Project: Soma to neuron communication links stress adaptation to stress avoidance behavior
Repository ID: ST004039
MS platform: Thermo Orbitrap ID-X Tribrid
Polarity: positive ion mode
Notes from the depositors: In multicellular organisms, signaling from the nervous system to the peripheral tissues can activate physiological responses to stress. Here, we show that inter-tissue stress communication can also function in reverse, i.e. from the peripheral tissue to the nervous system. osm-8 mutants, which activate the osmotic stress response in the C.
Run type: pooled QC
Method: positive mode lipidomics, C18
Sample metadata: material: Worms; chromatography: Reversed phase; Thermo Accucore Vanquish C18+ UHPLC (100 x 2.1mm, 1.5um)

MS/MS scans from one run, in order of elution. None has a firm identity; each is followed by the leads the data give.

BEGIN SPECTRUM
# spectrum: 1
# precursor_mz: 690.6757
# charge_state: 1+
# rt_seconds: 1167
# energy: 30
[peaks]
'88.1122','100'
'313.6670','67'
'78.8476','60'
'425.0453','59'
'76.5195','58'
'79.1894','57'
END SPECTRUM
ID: Ion formula probably C45H88NO3+. Much of the strong signal is not assigned to this ion.

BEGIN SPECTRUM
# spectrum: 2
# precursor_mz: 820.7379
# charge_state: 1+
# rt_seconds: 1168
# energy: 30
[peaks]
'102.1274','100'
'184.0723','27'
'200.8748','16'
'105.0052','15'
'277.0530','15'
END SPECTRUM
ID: Ion formula probably C51H98NO6+. This scan alone may not settle the call.
Peak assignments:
- 184.0723 = C9H12O4+•

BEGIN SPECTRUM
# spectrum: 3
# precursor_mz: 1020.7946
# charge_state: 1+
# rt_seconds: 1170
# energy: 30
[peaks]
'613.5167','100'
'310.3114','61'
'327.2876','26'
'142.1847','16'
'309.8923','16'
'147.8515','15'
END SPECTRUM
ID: Ion formula probably C60H111NO9P+. This scan alone may not settle the call.

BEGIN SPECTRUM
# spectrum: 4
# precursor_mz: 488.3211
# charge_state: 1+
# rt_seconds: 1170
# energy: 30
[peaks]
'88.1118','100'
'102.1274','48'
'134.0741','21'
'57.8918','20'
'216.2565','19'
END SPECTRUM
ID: Tentative formulas, best first: C25H46NO8+ 0.22. Low-mass fragments fit 102.1274 C6H16N+, 88.1118 C5H14N+. The spectrum may be mixed.

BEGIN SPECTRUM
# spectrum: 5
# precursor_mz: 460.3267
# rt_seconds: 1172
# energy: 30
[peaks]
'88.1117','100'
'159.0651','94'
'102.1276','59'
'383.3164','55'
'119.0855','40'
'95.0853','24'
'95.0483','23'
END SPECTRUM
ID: Tentative formulas, best first: C24H46NO7+ 0.79. If C24H46NO7+: fragment formulas: 159.0651 C7H11O4+, 119.0855 C9H11+, 102.1276 C6H16N+, 95.0853 C7H11+, 95.0483 C6H7O+, 88.1117 C5H14N+. The spectrum may be mixed.

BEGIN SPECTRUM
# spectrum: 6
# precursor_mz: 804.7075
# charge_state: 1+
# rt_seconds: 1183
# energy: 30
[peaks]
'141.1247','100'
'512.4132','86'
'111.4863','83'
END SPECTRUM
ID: Ion formula probably C50H94NO6+. This scan alone may not settle the call. Much of the strong signal is not assigned to this ion.

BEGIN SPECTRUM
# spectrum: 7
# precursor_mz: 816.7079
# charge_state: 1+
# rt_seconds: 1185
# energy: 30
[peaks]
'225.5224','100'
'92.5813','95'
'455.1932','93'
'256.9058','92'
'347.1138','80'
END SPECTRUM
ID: Ion formula probably C51H94NO6+. This scan alone may not settle the call. Much of the strong signal is not assigned to this ion.

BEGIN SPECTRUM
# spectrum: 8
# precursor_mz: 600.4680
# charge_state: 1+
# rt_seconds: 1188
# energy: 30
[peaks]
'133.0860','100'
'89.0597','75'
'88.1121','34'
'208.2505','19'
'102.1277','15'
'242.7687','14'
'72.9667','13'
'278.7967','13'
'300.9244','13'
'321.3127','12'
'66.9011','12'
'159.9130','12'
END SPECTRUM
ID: Ion formula C30H66NO10+; adduct and structure open. Class: Organooxygen compounds. This scan alone may not settle the call.
Peak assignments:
- 133.0860 = C6H13O3+
- 89.0597 = C4H9O2+

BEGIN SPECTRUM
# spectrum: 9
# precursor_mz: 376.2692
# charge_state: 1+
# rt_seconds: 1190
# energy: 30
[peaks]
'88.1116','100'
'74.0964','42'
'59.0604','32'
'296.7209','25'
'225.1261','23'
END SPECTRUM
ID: Ion formula probably C19H38NO6+. This scan alone may not settle the call. The spectrum may be mixed.
Peak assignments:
- 88.1116 = C5H14N+
- 74.0964 = C4H12N+

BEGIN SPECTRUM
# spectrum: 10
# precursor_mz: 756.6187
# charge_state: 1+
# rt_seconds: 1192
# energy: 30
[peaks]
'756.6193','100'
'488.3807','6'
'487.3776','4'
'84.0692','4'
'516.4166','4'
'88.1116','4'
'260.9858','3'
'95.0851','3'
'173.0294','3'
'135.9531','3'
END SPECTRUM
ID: Ion formula C46H84NaO6+; adduct and structure open. What was isolated is the M+1 isotope of that ion.

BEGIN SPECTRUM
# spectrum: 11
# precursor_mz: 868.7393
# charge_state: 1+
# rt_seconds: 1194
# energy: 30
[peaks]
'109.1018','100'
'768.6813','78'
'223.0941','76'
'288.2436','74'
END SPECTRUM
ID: Likely formula C55H94O6 ([M+NH4]+, ion C55H98NO6+). Class: Glycerolipids. This scan alone may not settle the call.
Peak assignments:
- 288.2436 = C20H32O+•
- 109.1018 = C8H13+

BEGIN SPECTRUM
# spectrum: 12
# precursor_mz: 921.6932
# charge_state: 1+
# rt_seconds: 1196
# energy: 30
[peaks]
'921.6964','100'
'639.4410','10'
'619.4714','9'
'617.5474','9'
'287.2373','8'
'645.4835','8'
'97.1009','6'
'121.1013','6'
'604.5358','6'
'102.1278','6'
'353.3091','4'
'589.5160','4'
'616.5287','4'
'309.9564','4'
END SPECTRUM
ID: Ion formula probably C59H94NaO6+. The spectrum may be mixed.
Peak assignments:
- 921.6964 = C59H94NaO6+ (precursor)
- 645.4835 = C41H66NaO4+
- 639.4410 = C43H59O4+
- 619.4714 = C41H63O4+
- 589.5160 = C36H70NaO4+
- 287.2373 = C20H31O+
- 121.1013 = C9H13+
- 97.1009 = C7H13+

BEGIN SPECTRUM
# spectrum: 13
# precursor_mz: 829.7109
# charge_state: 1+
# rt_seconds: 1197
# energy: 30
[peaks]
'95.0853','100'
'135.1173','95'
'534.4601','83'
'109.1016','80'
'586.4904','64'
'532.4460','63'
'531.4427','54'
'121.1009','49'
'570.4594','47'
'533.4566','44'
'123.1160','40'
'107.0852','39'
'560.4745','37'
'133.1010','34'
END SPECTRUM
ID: Ion formula probably C52H94NO6+.

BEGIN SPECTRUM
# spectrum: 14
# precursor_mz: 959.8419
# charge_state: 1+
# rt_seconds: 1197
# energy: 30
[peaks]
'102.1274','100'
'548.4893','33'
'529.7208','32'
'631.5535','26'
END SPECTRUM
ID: Ion formula probably C59H111N2O7+. This ion alone may not settle the call. The spectrum may be mixed.
Peak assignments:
- 631.5535 = C40H73NO4+•
- 548.4893 = C34H64N2O3+•
- 102.1274 = C6H16N+

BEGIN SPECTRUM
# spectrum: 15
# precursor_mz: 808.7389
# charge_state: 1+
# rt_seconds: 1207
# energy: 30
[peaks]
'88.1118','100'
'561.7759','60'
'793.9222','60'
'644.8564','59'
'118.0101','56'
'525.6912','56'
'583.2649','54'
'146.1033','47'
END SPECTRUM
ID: Ion formula probably C50H98NO6+.

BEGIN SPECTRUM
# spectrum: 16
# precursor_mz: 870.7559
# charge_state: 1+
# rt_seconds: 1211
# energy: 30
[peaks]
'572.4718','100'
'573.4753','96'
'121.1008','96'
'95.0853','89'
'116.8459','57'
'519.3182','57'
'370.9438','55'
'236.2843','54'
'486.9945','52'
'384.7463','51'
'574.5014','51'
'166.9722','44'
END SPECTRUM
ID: Ion formula probably C55H100NO6+. This scan alone may not settle the call.

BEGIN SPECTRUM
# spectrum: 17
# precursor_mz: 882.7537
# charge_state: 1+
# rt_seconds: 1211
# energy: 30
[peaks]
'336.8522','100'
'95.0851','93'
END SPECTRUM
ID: Ion formula C54H101NNaO6+; adduct and structure open. This ion alone may not settle the call. Much of the strong signal is not assigned to this ion.

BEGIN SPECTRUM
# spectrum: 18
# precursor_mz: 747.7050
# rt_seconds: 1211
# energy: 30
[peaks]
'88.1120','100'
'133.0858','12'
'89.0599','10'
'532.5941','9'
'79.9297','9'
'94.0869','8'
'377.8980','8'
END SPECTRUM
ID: Low-mass fragments fit 133.0858 C6H13O3+, 89.0599 C4H9O2+, 88.1120 C5H14N+.

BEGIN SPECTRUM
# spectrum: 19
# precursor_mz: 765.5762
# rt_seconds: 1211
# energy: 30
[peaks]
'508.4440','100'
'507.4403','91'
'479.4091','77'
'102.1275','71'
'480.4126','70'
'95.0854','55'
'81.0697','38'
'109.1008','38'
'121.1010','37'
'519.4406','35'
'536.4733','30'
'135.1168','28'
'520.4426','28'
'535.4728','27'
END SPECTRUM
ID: Low-mass fragments fit 135.1168 C10H15+, 121.1010 C9H13+, 109.1008 C8H13+, 102.1275 C6H16N+, 95.0854 C7H11+, 81.0697 C6H9+. The spectrum may be mixed.

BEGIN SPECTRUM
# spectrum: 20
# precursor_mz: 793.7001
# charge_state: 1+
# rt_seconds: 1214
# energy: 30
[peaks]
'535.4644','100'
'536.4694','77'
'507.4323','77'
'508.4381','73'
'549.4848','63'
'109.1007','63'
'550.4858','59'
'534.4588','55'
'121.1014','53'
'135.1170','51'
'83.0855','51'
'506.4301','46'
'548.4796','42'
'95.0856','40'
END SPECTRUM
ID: Ion formula probably C48H93N2O6+. This ion alone may not settle the call.

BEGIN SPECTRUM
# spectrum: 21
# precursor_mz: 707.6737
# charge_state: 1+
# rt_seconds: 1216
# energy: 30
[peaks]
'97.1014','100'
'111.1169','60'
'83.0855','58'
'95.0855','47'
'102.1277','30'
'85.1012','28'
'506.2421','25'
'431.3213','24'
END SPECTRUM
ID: Low-mass fragments fit 111.1169 C8H15+, 102.1277 C6H16N+, 97.1014 C7H13+, 95.0855 C7H11+, 85.1012 C6H13+, 83.0855 C6H11+.

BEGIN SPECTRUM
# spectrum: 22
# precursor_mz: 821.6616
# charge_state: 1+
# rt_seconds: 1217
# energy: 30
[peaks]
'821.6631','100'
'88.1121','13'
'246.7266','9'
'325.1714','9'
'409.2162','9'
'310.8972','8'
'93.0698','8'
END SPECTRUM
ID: Ion formula C51H90NaO6+; adduct and structure open. This ion alone may not settle the call. The spectrum may be mixed.

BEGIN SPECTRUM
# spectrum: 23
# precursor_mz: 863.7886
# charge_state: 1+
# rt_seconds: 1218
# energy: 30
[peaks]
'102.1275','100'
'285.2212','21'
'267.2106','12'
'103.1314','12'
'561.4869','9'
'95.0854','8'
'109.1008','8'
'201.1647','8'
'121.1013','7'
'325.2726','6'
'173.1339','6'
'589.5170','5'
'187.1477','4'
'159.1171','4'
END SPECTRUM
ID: Ion formula C54H104NO6+; adduct and structure open. What was isolated is the M+1 isotope of that ion.

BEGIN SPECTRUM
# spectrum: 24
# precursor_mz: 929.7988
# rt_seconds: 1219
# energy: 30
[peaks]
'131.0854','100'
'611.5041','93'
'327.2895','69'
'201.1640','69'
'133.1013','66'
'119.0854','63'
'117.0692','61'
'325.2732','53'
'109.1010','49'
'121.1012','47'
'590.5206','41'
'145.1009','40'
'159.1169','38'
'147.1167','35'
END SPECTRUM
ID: Low-mass fragments fit 159.1169 C12H15+, 147.1167 C11H15+, 145.1009 C11H13+, 133.1013 C10H13+, 131.0854 C10H11+, 121.1012 C9H13+, 119.0854 C9H11+, 117.0692 C9H9+, 109.1010 C8H13+.

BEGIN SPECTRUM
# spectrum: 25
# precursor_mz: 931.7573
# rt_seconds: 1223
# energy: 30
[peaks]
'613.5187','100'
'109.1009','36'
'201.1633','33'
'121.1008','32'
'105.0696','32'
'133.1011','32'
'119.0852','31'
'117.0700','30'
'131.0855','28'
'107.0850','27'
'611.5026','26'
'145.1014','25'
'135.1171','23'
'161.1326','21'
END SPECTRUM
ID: Ion formula probably C60H100NO6+. The spectrum may be mixed.

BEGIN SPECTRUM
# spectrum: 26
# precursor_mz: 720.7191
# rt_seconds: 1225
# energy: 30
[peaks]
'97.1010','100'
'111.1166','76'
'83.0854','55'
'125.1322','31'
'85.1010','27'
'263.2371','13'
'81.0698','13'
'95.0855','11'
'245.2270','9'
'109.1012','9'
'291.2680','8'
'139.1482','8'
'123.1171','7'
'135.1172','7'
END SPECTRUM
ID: Low-mass fragments fit 139.1482 C10H19+, 125.1322 C9H17+, 111.1166 C8H15+, 109.1012 C8H13+, 97.1010 C7H13+, 95.0855 C7H11+, 85.1010 C6H13+, 83.0854 C6H11+, 81.0698 C6H9+. The spectrum may be mixed.

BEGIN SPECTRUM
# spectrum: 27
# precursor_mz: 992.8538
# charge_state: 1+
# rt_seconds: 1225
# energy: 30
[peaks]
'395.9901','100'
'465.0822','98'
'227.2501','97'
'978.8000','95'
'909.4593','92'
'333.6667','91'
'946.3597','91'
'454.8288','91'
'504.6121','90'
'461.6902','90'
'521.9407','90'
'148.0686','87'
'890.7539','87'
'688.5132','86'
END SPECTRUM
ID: Ion formula probably C64H112NO6+. What was isolated is the M+2 isotope of that ion.

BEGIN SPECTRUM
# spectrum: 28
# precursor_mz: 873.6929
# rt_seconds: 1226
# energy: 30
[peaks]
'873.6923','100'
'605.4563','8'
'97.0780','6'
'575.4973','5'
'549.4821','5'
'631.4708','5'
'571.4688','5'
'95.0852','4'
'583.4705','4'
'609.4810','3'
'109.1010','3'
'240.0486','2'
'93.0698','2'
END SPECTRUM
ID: Ion formula probably C55H94NaO6+. This ion alone may not settle the call. The spectrum may be mixed.

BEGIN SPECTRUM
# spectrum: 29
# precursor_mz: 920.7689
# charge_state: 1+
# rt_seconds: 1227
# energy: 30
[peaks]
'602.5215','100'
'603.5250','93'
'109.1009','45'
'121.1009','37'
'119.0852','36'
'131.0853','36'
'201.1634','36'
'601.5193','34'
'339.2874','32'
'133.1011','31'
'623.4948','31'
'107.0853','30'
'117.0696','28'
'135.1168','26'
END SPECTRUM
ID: Ion formula C59H102NO6+; adduct and structure open. Class: Glycerolipids.
Peak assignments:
- 601.5193 = C39H69O4+
- 201.1634 = C15H21+
- 135.1168 = C10H15+
- 133.1011 = C10H13+
- 131.0853 = C10H11+
- 121.1009 = C9H13+
- 119.0852 = C9H11+
- 117.0696 = C9H9+
- 109.1009 = C8H13+
- 107.0853 = C8H11+
